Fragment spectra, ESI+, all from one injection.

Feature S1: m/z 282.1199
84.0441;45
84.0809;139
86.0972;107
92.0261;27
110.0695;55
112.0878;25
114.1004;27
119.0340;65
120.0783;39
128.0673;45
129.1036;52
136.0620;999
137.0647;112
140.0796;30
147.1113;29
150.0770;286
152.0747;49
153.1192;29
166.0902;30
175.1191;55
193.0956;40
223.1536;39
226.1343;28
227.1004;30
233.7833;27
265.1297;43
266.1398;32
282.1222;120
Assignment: C11H16N5O4+; most likely C11H15N5O4 as [M+H]+. No structure assigned. (p = 0.90). Observed at 0.8 min.
Peaks: 84.0441 C4H6NO+; 84.0809 C5H10N+; 86.0972 C5H12N+; 119.0340 C4H7O4+; 136.0620 C5H6N5+; 150.0770 C6H8N5+; 282.1222 C11H16N5O4+ precursor

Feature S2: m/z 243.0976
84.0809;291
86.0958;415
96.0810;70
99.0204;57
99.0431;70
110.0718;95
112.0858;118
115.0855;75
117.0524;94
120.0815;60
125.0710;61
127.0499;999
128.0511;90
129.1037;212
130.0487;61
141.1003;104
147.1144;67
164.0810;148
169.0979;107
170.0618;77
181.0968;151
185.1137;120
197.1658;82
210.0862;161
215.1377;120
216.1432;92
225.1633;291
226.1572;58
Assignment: Tentatively Thymidine, Cc1cn(C2CC(O)C(CO)O2)c(=O)[nH]c1=O or a related isomer (C10H14N2O5, [M+H]+). This scan alone may not settle the call. (p = 0.69). Observed at 0.9 min.
Structure candidates for C10H14N2O5 [M+H]+, most likely first: Thymidine, Cc1cn(C2CC(O)C(CO)O2)c(=O)[nH]c1=O, p=0.30; not listed, p=0.70
Peaks: 84.0809 C5H10N+; 86.0958 C5H12N+; 96.0810 C6H10N+; 120.0815 C8H10N+; 125.0710 C6H9N2O+; 127.0499 C5H7N2O2+; 169.0979 C8H13N2O2+ loss of C2H2O3; 181.0968 C9H13N2O2+ loss of CH2O3

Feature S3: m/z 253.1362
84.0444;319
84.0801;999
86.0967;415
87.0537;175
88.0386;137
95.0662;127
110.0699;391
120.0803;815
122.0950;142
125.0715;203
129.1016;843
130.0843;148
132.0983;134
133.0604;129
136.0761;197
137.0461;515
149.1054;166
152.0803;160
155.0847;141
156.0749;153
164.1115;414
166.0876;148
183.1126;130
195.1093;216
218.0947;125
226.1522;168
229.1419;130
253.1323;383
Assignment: Fragments with one fitting formula: 125.0715 C6H9N2O+, 120.0803 C8H10N+, 86.0967 C5H12N+, 84.0801 C5H10N+, 84.0444 C4H6NO+. Commonly read as 120.0803 (phenylalanine immonium), 86.0967 (leucine or isoleucine immonium), 84.0801 (lysine or pipecolate immonium), though other structures fit. Formula: undetermined. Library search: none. Observed at 0.9 min.

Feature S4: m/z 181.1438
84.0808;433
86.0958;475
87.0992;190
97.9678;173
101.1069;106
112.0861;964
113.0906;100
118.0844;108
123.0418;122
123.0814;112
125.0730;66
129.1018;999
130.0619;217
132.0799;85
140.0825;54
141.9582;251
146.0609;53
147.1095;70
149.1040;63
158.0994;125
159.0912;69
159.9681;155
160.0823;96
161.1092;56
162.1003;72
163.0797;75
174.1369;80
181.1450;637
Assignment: Tentative composition C9H17N4+. This scan alone may not settle the call. Observed at 0.9 min.

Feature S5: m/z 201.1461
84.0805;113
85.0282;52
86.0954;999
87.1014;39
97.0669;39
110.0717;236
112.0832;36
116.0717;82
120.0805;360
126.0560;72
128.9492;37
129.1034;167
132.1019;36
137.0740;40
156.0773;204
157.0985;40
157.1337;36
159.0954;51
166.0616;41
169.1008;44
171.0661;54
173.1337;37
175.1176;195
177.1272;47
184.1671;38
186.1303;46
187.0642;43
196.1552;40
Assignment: Formula: undetermined. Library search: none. Observed at 1.0 min.

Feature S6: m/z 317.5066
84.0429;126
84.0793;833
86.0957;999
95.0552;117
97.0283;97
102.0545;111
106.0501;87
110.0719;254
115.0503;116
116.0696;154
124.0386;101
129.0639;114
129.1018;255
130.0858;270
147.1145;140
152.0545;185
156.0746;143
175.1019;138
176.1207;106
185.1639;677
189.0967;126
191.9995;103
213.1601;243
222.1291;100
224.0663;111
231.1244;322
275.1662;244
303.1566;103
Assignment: Fragments with one fitting formula: 115.0503 C4H7N2O2+, 106.0501 C3H8NO3+, 102.0545 C4H8NO2+, 86.0957 C5H12N+. Commonly read as 86.0957 (leucine or isoleucine immonium), though other structures fit. Formula: undetermined. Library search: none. Observed at 1.0 min.

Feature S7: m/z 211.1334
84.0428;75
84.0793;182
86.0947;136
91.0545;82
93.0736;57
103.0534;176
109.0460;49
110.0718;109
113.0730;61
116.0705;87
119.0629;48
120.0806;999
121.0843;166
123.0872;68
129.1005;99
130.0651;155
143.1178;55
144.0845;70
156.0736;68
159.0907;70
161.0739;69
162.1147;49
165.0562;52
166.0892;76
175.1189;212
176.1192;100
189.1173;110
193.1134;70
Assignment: Fragments with one fitting formula: 91.0545 C7H7+. Formula: undetermined. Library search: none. Observed at 1.0 min.

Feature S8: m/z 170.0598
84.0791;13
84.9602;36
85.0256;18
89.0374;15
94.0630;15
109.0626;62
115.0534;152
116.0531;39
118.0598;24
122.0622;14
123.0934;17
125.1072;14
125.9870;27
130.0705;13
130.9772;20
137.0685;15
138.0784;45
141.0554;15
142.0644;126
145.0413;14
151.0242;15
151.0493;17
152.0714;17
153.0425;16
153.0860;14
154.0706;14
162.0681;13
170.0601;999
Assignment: Ion formula C11H8NO+; adduct and structure open. This scan alone may not settle the call. Observed at 1.2 min.

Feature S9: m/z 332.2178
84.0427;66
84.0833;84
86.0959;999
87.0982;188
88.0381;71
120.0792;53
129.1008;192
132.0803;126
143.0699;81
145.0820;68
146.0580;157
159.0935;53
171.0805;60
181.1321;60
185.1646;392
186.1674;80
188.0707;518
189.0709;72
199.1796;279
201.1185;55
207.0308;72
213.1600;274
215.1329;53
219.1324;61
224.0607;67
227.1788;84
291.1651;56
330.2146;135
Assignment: Tentative composition C15H30N3O5+. This scan alone may not settle the call. (p = 0.82). Observed at 1.2 min.
Structure candidates for C15H29N3O5 [M+H]+, most likely first: Leu-Val-Thr, CC(C)CC(N)C(=O)NC(C(=O)NC(C(=O)O)C(C)O)C(C)C, p=0.05; Marimastat, CNC(=O)C(NC(=O)C(CC(C)C)C(O)C(=O)NO)C(C)(C)C, p=0.04; Ile-Ser-Ile, CCC(C)C(N)C(=O)NC(CO)C(=O)NC(C(=O)O)C(C)CC, p=0.03; Ile-Val-Thr, CCC(C)C(N)C(=O)NC(C(=O)NC(C(=O)O)C(C)O)C(C)C, p=0.03; not listed, p=0.85
Peaks: 86.0959 C5H12N+; 132.0803 C9H10N+; 143.0699 C7H11O3+; 171.0805 C12H11O+; 185.1646 C10H21N2O+; 213.1600 C11H21N2O2+

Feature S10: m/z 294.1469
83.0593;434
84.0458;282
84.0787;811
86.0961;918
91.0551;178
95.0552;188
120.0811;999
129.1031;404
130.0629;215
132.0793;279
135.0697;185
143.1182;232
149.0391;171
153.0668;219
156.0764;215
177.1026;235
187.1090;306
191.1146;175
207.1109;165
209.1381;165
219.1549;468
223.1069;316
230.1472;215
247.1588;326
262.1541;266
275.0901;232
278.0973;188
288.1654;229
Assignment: Fragments with one fitting formula: 129.1031 C6H13N2O+, 120.0811 C8H10N+, 91.0551 C7H7+, 86.0961 C5H12N+. Commonly read as 120.0811 (phenylalanine immonium), 91.0551 (benzyl or tropylium), 86.0961 (leucine or isoleucine immonium), though other structures fit. Formula: undetermined. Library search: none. Observed at 1.4 min.

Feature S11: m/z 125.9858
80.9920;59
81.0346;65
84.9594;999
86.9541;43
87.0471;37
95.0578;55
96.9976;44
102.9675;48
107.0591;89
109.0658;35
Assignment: Reads as inorganic or metal-containing ion. This scan alone may not settle the call. (p = 0.55). Observed at 1.4 min.

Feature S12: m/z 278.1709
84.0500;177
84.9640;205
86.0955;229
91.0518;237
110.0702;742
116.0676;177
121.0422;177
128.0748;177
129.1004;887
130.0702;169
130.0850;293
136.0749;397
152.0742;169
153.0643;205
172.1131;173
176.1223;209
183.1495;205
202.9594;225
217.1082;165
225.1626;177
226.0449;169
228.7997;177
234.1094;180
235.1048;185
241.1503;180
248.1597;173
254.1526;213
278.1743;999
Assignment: Neutral losses: CH2O to 248.1597. Fragments with one fitting formula: 172.1131 C12H14N+. Formula: undetermined. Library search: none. Observed at 1.5 min.

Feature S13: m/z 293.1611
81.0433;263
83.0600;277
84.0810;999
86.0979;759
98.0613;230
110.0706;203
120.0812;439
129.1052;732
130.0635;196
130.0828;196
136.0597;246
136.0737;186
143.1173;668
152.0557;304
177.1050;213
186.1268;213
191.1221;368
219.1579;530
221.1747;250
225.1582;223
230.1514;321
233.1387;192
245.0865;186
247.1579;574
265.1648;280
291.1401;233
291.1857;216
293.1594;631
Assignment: Neutral losses: CO to 265.1648, C2H4O2 to 233.1387. Fragments with one fitting formula: 120.0812 C8H10N+, 110.0706 C5H8N3+, 98.0613 C5H8NO+, 84.0810 C5H10N+, 83.0600 C4H7N2+. Commonly read as 120.0812 (phenylalanine immonium), 110.0706 (histidine immonium), 84.0810 (lysine or pipecolate immonium), though other structures fit. Formula: undetermined. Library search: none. Observed at 1.5 min.

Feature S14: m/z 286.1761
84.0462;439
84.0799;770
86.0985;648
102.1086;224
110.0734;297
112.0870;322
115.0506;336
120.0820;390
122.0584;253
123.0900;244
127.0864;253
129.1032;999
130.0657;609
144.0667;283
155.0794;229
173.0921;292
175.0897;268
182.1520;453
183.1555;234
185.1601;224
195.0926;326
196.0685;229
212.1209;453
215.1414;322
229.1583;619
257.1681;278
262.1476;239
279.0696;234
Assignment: Tentative composition C13H24N3O4+. This scan alone may not settle the call. Observed at 1.5 min.

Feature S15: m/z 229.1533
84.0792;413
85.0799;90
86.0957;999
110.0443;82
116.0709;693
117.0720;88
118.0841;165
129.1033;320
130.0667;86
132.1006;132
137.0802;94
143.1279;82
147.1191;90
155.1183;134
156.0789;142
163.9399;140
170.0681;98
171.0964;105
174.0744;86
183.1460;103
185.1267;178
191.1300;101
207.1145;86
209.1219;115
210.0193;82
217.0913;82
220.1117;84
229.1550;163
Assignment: Fragments with one fitting formula: 116.0709 C5H10NO2+, 86.0957 C5H12N+. Commonly read as 86.0957 (leucine or isoleucine immonium), though other structures fit. Formula: undetermined. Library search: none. Observed at 1.5 min.

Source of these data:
Species: Eggerthella lenta
Acquired on: maXis
Preparation in this study: Anaerobic culture 72 h at 37 C in ISP2 with 1% arginine; untargeted LC-MS on a maXis QTOF.
Time: 72 h
Setting: anaerobic, 37 C
Medium: ISP2 with 1% arginine
Strain: CC75D52
Method: maXis
Study: UCSF E lenta cultures of 30 isolates
